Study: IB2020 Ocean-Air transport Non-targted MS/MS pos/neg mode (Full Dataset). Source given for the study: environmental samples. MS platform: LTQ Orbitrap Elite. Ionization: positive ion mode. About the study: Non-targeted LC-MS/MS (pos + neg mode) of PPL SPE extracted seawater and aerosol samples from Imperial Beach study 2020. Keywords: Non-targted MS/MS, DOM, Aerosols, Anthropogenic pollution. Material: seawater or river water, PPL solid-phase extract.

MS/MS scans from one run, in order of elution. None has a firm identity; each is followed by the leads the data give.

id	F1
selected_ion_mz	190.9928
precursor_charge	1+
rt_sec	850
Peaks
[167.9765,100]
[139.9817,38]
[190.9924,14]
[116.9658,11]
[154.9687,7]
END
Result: Likely inorganic or metal-containing ion. Confidence 0.80.

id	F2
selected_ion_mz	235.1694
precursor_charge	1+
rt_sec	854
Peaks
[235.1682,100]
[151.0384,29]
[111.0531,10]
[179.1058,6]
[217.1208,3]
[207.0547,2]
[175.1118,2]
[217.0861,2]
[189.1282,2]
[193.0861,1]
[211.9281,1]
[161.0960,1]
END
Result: Tentative composition C15H23O2+. This spectrum alone may not be enough to confirm it.

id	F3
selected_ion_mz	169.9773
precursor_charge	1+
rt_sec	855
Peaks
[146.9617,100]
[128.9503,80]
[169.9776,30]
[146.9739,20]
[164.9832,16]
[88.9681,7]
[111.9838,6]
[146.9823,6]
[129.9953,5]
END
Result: Likely inorganic or metal-containing ion. Confidence 0.80.

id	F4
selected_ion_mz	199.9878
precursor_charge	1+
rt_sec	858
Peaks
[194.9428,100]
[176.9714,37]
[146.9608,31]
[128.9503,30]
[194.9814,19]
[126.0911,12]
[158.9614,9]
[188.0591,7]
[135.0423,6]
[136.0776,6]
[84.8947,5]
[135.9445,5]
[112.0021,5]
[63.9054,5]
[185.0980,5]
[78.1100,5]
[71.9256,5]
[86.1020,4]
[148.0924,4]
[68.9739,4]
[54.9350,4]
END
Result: Likely inorganic or metal-containing ion. Confidence 0.80.

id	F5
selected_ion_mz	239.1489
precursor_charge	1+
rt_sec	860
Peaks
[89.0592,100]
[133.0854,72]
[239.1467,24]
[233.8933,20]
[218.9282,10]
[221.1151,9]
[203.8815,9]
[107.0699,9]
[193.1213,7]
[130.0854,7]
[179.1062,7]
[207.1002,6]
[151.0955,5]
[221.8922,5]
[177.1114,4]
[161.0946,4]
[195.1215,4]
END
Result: [M+H]+ of C10H22O6, probably pentaethylene glycol, OCCOCCOCCOCCOCCO. Class: Organooxygen compounds. Confidence 0.78.
Peak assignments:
- 239.1467 C10H23O6+ (precursor)
- 195.1215 C8H19O5+ (C2H4O lost)
- 177.1114 C8H17O4+ (*CCOCCOCCOCCO)
- 151.0955 C6H15O4+ (*OCCOCCOCCO)
- 133.0854 C6H13O3+ (*CCOCCOCCO)
- 107.0699 C4H11O3+ (*OCCOCCO)
- 89.0592 C4H9O2+ (*CCOCCO)
Ranked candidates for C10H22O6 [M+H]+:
- pentaethylene glycol, OCCOCCOCCOCCOCCO, p=0.78
- not listed, p=0.22

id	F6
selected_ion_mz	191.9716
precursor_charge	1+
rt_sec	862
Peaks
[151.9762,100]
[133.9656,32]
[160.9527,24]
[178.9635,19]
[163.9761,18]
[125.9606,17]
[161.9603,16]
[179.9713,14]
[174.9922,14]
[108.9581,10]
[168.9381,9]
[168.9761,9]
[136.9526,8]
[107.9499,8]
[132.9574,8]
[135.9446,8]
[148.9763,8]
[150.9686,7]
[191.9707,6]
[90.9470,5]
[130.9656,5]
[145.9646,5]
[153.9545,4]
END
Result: Likely inorganic or metal-containing ion. Confidence 0.80.

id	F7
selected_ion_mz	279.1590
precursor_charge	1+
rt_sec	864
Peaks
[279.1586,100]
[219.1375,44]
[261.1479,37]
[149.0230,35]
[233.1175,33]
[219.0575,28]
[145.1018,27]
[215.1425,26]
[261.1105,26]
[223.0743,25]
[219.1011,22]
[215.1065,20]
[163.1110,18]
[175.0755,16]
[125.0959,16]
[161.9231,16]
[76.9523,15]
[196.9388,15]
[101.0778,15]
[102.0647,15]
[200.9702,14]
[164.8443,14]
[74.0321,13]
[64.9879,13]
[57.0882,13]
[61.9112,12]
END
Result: C16H23O4+; most likely C16H22O4 as [M+H]+. No structure assigned.

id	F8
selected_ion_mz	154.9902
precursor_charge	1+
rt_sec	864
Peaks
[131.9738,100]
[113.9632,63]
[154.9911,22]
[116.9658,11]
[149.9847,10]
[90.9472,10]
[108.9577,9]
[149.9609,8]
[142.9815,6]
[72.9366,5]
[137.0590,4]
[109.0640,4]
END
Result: Likely inorganic or metal-containing ion. Confidence 0.80.
